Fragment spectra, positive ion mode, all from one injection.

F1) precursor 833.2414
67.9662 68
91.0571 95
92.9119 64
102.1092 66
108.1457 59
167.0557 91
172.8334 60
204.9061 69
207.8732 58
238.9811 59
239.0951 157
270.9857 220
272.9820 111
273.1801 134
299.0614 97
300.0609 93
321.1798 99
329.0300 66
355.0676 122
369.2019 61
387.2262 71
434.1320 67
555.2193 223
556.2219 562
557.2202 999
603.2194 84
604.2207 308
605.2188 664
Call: Reads as siloxane background ion. A better scan would help confirm this. Observed at 820 s.

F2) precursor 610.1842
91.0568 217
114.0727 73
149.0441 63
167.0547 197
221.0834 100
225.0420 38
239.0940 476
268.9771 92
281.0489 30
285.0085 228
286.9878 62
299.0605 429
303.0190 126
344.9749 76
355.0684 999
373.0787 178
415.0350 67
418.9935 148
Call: Reads as siloxane background ion. Observed at 821 s.

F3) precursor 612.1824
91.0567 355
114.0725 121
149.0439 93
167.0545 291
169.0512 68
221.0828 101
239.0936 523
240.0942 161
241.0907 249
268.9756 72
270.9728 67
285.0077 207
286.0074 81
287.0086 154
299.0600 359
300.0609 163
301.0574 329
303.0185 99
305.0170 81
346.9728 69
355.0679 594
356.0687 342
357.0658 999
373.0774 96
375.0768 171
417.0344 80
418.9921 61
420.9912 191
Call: By mass alone: 149.0439 C5H9O5+. No confident formula. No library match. Observed at 821 s.

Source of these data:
Source given for the study: environmental samples
Acquired on: LTQ Orbitrap Elite
Material: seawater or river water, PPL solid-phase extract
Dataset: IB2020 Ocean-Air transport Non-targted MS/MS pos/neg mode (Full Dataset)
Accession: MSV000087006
